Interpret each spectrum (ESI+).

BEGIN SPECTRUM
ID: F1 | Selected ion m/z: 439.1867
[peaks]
86.0943;11%
110.0711;5%
132.0661;7% [C5H10NO3+]
147.0440;20% [C9H7O2+]
201.0562;53%
202.0587;5%
204.1026;9% [C12H14NO2+]
206.1197;8%
229.1547;5%
235.0735;6%
245.1517;13%
256.0582;23%
257.0665;4%
273.1487;10% [C17H21O3+ loss of C7H6N2O3]
274.1457;5%
277.1899;4%
291.0675;7%
294.2183;6%
297.1128;7% [C18H17O4+ loss of C6H10N2O2]
298.1095;14%
323.0917;39% [C19H15O5+ loss of C5H12N2O]
324.0968;5%
422.1632;29%
423.1689;11%
425.2396;5%
436.2361;5%
437.2230;6%
439.1874;100% [C24H27N2O6+ (precursor)]
END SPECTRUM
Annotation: Best ion formula, uncertain: C24H27N2O6+. A better scan would help confirm this. Confidence 0.87. Retention 2.9 min.

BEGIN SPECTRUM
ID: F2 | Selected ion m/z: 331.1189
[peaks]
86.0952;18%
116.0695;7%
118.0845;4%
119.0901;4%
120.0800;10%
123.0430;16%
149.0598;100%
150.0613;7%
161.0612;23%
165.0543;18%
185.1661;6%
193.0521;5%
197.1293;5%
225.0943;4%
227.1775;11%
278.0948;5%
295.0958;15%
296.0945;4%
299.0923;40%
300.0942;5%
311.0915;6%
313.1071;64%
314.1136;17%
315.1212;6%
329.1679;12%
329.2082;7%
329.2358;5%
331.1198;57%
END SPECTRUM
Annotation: Neutral losses: H2O to 313.1071, CH4O to 299.0923, 2 H2O to 295.0958. By mass alone: 120.0800 C8H10N+. Formula: undetermined. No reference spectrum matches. Retention 3.0 min.

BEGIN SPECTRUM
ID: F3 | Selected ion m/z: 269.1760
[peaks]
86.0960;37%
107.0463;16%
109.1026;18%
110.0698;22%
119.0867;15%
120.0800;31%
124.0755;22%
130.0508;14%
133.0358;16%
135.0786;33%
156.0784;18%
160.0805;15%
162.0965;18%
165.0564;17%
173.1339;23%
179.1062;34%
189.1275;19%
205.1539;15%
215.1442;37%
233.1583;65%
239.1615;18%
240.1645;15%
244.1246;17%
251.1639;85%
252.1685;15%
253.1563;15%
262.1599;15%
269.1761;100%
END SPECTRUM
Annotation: Neutral losses: H2O to 251.1639, 3 H2O to 215.1442. By mass alone: 120.0800 C8H10N+, 86.0960 C5H12N+. Possible markers: 120.0800 (phenylalanine immonium), 86.0960 (leucine or isoleucine immonium). Formula: undetermined. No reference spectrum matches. Retention 3.0 min.

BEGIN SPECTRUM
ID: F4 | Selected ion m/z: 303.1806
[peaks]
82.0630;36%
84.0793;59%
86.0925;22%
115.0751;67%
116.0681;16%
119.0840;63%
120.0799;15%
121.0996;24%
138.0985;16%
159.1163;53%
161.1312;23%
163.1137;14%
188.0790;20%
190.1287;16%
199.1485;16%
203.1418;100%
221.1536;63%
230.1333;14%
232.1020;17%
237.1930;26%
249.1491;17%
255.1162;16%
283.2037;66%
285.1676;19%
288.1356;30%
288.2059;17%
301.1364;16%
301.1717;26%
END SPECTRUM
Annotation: Neutral losses: H2O to 285.1676. By mass alone: 159.1163 C12H15+, 120.0799 C8H10N+. Possible markers: 120.0799 (phenylalanine immonium). Formula: undetermined. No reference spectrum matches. Retention 3.0 min.

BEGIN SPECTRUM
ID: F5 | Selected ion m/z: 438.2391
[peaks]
86.0937;3%
114.0671;2%
119.0515;6%
120.0847;2%
147.0436;35% [C9H7O2+ coumaroyl acylium]
148.0477;3%
201.0552;2% [C12H9O3+]
204.1031;24%
205.1035;2%
215.1359;2%
221.1331;3% [C17H17+]
249.1102;4% [C12H15N3O3+•]
263.0720;2%
274.1901;2% [C16H24N3O+ loss of C9H8O3]
275.1747;9% [C16H23N2O2+ loss of C9H9NO2]
276.1853;2%
287.1411;2%
292.2026;27% [C16H26N3O2+ loss of C9H6O2]
293.2051;4%
307.1971;2%
323.1013;3% [C18H15N2O4+ loss of C7H17N]
348.1220;2%
380.1740;2%
420.2093;2%
421.2215;2%
436.1784;4%
436.2238;14%
438.2414;100% [C25H32N3O4+ (precursor)]
END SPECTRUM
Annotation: Likely Dicoumaroyl Spermidine, O=C(C=Cc1ccc(O)cc1)NCCCCNCCCNC(=O)C=Cc1ccc(O)cc1 (C25H31N3O4, [M+H]+). Confidence 0.74. Retention 3.0 min.
Structure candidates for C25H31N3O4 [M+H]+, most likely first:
  Dicoumaroyl Spermidine, O=C(C=Cc1ccc(O)cc1)NCCCCNCCCNC(=O)C=Cc1ccc(O)cc1: 74%
  O=C1CC(c2ccc(O)cc2)NCCCN(C(=O)C=Cc2ccc(O)cc2)CCCCN1: 7%
  none of these: 19%

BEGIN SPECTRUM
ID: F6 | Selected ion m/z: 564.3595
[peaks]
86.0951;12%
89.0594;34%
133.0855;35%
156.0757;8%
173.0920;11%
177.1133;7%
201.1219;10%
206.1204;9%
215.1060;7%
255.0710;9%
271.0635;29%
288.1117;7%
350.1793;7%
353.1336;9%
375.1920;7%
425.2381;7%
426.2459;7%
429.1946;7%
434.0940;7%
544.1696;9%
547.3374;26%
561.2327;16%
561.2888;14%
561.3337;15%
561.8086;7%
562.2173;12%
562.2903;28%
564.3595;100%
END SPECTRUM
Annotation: Likely dodecaethylene glycol, OCCOCCOCCOCCOCCOCCOCCOCCOCCOCCOCCOCCO (C24H50O13, [M+NH4]+). Retention 3.0 min.

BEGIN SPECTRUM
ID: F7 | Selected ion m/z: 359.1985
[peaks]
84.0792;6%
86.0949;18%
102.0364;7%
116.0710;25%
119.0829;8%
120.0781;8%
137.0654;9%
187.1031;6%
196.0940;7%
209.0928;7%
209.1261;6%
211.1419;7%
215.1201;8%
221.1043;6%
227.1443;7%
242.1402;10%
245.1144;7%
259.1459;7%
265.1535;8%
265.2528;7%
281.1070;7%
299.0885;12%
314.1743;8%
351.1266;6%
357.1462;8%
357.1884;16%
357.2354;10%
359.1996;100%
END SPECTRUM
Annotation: Neutral losses: CH3NO to 314.1743. By mass alone: 116.0710 C5H10NO2+. Formula: undetermined. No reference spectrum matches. Retention 3.0 min.

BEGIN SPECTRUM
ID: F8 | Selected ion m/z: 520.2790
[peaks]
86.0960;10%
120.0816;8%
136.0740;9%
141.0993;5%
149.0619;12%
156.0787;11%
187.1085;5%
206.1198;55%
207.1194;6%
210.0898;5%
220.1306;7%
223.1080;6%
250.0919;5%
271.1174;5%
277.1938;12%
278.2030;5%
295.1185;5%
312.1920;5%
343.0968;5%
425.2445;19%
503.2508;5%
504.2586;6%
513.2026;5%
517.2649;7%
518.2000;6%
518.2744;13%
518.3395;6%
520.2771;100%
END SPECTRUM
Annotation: By mass alone: 120.0816 C8H10N+, 86.0960 C5H12N+. Possible markers: 86.0960 (leucine or isoleucine immonium). Formula: undetermined. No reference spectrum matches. Retention 3.0 min.

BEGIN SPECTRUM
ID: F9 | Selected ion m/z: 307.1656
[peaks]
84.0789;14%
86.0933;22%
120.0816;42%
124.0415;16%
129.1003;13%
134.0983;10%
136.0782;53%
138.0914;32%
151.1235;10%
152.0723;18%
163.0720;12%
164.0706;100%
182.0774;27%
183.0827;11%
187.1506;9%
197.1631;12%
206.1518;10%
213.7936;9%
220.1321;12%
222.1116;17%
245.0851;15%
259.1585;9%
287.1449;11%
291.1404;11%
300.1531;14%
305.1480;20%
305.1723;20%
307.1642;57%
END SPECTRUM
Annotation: Best ion formula, uncertain: C16H23N2O4+. A better scan would help confirm this. Retention 3.0 min.

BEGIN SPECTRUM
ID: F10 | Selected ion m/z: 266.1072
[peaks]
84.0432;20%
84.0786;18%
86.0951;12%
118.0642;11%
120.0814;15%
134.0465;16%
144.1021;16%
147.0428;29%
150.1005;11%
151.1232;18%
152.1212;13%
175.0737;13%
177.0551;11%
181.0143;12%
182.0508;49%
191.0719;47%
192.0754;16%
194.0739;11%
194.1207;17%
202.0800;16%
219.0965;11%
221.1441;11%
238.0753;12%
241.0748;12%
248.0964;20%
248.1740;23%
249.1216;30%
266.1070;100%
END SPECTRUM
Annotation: Best ion formula, uncertain: C11H16N5OS+. Retention 3.0 min.

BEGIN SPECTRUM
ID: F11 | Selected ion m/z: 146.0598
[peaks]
84.0728;2%
91.0473;2%
97.9940;1%
102.9666;2%
104.0119;2%
117.0571;3%
118.0644;42% [C8H8N+ loss of CO]
119.0554;3%
122.0171;1%
130.0841;2%
138.1092;1%
142.0241;2%
146.0597;100% [C9H8NO+ (precursor)]
END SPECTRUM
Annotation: Composition C9H8NO+; not identified further. A better scan would help confirm this. Confidence 0.94. Retention 3.0 min.

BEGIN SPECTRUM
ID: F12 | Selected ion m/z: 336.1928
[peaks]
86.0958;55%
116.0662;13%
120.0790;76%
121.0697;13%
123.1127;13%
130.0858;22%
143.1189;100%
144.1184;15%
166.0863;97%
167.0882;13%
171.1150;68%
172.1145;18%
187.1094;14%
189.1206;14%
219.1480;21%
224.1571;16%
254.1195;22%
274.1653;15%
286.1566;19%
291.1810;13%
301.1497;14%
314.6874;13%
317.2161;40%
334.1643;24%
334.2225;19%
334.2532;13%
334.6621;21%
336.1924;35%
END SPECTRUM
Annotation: Best ion formula, uncertain: C17H26N3O4+. Retention 3.1 min.

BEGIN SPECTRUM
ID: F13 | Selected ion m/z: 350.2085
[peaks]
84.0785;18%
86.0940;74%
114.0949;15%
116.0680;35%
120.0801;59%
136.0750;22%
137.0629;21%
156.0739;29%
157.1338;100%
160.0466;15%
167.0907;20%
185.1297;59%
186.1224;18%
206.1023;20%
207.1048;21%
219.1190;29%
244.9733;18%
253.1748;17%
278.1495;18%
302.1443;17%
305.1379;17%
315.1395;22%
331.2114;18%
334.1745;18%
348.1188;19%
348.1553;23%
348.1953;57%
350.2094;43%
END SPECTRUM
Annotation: Ion C18H28N3O4+, likely [M+H]+ of C18H27N3O4; structure open. Retention 3.1 min.

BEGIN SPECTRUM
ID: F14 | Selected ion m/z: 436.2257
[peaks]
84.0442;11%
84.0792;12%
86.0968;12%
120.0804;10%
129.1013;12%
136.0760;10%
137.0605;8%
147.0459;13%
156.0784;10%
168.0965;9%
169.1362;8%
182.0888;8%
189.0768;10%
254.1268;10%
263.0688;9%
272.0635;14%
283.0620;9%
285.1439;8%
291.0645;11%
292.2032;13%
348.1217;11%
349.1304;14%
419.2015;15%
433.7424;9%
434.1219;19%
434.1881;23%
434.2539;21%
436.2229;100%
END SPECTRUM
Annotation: Best ion formula, uncertain: C25H30N3O4+. A better scan would help confirm this. Retention 3.1 min.

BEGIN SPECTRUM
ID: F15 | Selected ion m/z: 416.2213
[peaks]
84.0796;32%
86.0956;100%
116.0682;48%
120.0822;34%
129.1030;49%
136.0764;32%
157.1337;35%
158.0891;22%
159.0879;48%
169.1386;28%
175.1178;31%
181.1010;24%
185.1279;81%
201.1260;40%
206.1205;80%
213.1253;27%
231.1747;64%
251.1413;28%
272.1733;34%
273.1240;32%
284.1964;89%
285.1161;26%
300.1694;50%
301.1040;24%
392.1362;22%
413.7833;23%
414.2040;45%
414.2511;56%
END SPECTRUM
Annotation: By mass alone: 157.1337 C8H17N2O+, 136.0764 C8H10NO+, 129.1030 C6H13N2O+, 86.0956 C5H12N+. Possible markers: 136.0764 (tyrosine immonium), 86.0956 (leucine or isoleucine immonium). Formula: undetermined. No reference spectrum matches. Retention 3.1 min.

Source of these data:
Source: Mus musculus
Acquired on: maXis
Preparation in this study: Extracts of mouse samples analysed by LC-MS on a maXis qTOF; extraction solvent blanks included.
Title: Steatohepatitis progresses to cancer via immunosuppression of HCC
